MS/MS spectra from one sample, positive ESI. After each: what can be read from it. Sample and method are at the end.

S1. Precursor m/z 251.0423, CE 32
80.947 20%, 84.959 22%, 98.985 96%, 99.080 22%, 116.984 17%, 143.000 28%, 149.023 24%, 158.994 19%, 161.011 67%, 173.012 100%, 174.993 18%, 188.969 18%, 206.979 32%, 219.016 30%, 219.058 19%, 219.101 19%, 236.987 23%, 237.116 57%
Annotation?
Likely metal adduct ion. Confidence 0.53. The spectrum may be mixed. tR 13.9 min.

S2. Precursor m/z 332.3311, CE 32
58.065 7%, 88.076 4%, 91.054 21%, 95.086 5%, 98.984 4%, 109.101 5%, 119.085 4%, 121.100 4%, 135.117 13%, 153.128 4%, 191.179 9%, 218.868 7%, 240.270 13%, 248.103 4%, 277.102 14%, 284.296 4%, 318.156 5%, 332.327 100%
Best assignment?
Fragments with one fitting formula: 135.117 C10H15+, 119.085 C9H11+, 95.086 C7H11+, 91.054 C7H7+, 88.076 C4H10NO+, 58.065 C3H8N+. Commonly read as 91.054 (benzyl or tropylium), though other structures fit. Formula: undetermined. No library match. tR 13.9 min.

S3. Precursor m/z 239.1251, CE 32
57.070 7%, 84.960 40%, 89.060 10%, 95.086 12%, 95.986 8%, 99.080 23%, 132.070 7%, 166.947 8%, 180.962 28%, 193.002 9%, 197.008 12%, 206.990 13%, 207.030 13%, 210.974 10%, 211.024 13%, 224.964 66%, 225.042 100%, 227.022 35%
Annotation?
Likely metal adduct ion. Confidence 0.93. The spectrum may be mixed. tR 13.9 min.

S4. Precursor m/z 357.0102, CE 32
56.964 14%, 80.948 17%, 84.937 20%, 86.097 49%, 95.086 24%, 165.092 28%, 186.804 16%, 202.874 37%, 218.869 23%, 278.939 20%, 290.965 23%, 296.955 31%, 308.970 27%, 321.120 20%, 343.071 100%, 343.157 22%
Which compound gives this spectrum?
Likely inorganic or metal-containing ion. This scan alone may not settle the call. Confidence 0.78. The spectrum may be mixed. tR 13.9 min.

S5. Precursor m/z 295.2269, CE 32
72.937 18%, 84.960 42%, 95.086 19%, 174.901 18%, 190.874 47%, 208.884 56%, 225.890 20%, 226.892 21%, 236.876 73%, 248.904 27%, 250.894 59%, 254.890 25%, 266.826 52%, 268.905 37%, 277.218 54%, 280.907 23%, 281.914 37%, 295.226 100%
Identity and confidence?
Best ion formula, uncertain: C18H31O3+. Some main peaks are unassigned, so the spectrum may be mixed. The spectrum may be mixed. tR 13.9 min.

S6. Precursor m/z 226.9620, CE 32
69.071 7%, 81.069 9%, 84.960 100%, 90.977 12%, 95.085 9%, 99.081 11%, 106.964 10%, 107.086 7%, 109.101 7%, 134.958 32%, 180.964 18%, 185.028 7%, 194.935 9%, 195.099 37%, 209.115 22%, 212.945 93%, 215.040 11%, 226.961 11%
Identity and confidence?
Formula: undetermined. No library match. The spectrum may be mixed. tR 13.9 min.

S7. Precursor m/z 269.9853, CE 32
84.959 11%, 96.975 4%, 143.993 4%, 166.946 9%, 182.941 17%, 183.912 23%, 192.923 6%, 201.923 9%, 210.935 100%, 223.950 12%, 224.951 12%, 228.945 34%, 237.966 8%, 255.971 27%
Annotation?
Likely inorganic or metal-containing ion. Confidence 0.80. tR 13.9 min.

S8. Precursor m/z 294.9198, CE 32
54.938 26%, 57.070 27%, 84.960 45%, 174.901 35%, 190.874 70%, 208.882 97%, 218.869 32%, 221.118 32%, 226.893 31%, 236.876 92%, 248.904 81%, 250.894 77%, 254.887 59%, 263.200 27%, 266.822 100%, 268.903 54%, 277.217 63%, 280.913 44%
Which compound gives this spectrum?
Likely inorganic or metal-containing ion. Confidence 0.80. The spectrum may be mixed. tR 13.9 min.

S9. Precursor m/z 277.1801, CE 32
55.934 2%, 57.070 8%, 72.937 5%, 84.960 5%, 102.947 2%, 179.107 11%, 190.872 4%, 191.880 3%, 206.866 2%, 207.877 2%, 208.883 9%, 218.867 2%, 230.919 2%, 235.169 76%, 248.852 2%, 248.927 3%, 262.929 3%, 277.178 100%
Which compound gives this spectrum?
Losses from the precursor: C2H2O to 235.169. Formula candidates: C17H25O3+ 0.51. If C17H25O3+: assigned ions: 235.169 C15H23O2+, 179.107 C11H15O2+, 57.070 C4H9+. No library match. tR 13.9 min.

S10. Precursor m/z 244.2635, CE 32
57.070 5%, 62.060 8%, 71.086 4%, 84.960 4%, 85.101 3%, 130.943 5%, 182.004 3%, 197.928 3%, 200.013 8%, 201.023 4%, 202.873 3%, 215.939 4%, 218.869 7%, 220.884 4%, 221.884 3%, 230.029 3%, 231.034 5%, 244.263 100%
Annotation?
Ion C15H34NO+, likely [M+H]+ of C15H33NO; structure open. tR 13.9 min.

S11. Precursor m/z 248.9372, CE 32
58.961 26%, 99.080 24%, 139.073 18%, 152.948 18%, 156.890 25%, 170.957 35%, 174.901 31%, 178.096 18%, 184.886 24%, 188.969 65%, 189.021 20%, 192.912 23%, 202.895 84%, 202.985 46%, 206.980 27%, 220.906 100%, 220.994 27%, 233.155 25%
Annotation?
Likely inorganic or metal-containing ion. Confidence 0.80. The spectrum may be mixed. tR 13.9 min.

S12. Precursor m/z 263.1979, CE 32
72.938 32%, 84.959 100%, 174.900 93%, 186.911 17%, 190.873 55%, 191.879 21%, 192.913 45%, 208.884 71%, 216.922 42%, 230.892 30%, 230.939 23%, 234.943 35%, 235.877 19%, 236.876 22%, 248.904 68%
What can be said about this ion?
Likely inorganic or metal-containing ion. Confidence 0.80. The spectrum may be mixed. tR 13.9 min.

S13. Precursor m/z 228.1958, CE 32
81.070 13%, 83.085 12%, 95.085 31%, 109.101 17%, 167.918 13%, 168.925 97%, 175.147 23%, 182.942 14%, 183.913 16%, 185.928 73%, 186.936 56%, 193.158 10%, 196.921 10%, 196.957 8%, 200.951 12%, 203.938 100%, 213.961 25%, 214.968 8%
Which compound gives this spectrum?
Best ion formula, uncertain: C13H26NO2+. This spectrum alone may not be enough to confirm it. Some main peaks are unassigned, so the spectrum may be mixed. The spectrum may be mixed. tR 13.9 min.

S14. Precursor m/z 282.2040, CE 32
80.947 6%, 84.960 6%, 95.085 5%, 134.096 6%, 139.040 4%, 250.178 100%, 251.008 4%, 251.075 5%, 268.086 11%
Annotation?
Losses from the precursor: CH4O to 250.178. Formula: undetermined. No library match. tR 13.9 min.

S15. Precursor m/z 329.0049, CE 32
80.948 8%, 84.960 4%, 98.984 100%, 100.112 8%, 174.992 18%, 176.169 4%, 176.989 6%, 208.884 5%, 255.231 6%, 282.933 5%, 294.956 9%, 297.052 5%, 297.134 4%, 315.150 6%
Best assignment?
Likely inorganic or metal-containing ion. Confidence 0.80. tR 13.9 min.

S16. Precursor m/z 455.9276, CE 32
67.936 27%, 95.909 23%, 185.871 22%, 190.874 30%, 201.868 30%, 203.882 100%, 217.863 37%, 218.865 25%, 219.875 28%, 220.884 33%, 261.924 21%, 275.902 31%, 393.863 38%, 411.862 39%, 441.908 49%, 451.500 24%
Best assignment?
Likely inorganic or metal-containing ion. Confidence 0.65. tR 13.9 min.

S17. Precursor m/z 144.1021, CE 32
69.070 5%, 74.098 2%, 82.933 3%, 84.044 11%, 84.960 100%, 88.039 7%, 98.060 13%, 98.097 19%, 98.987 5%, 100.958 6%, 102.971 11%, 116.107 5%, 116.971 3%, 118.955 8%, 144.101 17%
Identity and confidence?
The ion is C7H14NO2+. Some main peaks are unassigned, so the spectrum may be mixed. tR 13.9 min.

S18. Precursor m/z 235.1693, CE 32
57.070 10% = C4H9+ from *C(C)(C)C, 84.959 1%, 106.964 1%, 123.044 1% = C7H7O2+ loss of C8H16, 140.895 1%, 158.906 1%, 179.107 18% = C11H15O2+ from *c1cc(C=O)cc(C(C)(C)C)c1O, 188.917 1%, 189.044 1%, 206.926 1%, 207.054 1%, 219.140 1%, 235.169 100% = C15H23O2+ (precursor)
Identity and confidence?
[M+H]+ of C15H22O2, probably 3,5-Ditert-butyl-4-hydroxybenzaldehyde, CC(C)(C)c1cc(C=O)cc(C(C)(C)C)c1O. Confidence 0.87. tR 13.9 min.
Candidates for C15H22O2 [M+H]+, with the chance of each: 0.87 3,5-Ditert-butyl-4-hydroxybenzaldehyde, CC(C)(C)c1cc(C=O)cc(C(C)(C)C)c1O; 0.06 3,5-Di-tert-butylsalicylaldehyde, CC(C)(C)c1cc(C=O)c(O)c(C(C)(C)C)c1; 0.07 none of these

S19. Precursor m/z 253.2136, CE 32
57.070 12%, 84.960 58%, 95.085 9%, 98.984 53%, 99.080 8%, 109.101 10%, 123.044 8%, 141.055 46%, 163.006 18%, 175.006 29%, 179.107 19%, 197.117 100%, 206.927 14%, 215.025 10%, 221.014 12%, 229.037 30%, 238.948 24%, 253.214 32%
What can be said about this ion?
Fragments with one fitting formula: 57.070 C4H9+. Formula: undetermined. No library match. The spectrum may be mixed. tR 13.9 min.

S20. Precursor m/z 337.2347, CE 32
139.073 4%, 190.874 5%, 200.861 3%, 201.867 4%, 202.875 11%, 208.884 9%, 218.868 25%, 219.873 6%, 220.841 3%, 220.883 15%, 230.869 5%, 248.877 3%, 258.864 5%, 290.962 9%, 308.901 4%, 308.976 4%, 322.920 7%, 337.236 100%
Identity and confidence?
Best ion formula, uncertain: C18H34NaO4+. Another ion of the same compound would help confirm this. The spectrum may be mixed. tR 13.9 min.

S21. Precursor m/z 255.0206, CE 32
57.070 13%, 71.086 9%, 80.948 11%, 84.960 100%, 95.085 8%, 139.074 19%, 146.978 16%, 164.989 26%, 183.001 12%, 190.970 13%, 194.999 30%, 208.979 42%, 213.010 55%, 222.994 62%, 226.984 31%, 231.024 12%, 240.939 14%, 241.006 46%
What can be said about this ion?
Reads as calcium adduct ion (CaC6H15O6S+). Confidence 0.57. tR 13.9 min.

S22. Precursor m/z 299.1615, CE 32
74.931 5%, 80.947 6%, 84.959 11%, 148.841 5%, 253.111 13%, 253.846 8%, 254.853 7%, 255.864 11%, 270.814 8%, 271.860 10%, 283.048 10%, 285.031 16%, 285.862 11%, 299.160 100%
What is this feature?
The ion is C17H24NaO3+. This scan alone may not settle the call. tR 13.9 min.

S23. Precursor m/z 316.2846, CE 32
57.070 26% = C4H9+, 70.065 22% = C4H8N+, 71.086 19% = C5H11+, 74.060 10% = C3H8NO+, 79.074 8%, 85.101 13% = C6H13+, 88.076 71% = C4H10NO+, 102.092 8% = C5H12NO+, 106.086 100% = C4H12NO2+, 134.082 13% = C5H12NO3+ loss of C13H26, 256.265 7%, 298.312 23%
Best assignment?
Ion C18H38NO3+, likely [M+H]+ of C18H37NO3; structure open. Confidence 0.70. The spectrum may be mixed. tR 13.9 min.
Candidates for C18H37NO3 [M+H]+, with the chance of each: 0.25 N,N-bis(2-hydroxyethyl)tetradecanamide, CCCCCCCCCCCCCC(=O)N(CCO)CCO; 0.75 none of these

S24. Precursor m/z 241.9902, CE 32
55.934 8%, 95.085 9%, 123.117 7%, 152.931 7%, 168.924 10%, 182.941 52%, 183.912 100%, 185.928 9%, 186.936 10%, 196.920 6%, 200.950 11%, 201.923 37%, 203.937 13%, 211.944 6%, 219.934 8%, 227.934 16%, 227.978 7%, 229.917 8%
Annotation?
Likely inorganic or metal-containing ion. Confidence 0.80. tR 13.9 min.

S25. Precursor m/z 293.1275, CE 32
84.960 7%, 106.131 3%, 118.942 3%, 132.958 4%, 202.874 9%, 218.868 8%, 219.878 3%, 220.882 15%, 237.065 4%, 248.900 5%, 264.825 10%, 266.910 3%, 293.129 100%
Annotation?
Best ion formula, uncertain: C14H23NaO3P+. Another ion of the same compound would help confirm this. The spectrum may be mixed. tR 13.9 min.

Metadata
Species: Homo sapiens
Mass spectrometer: Thermo Q Exactive HF-X Orbitrap
Preparation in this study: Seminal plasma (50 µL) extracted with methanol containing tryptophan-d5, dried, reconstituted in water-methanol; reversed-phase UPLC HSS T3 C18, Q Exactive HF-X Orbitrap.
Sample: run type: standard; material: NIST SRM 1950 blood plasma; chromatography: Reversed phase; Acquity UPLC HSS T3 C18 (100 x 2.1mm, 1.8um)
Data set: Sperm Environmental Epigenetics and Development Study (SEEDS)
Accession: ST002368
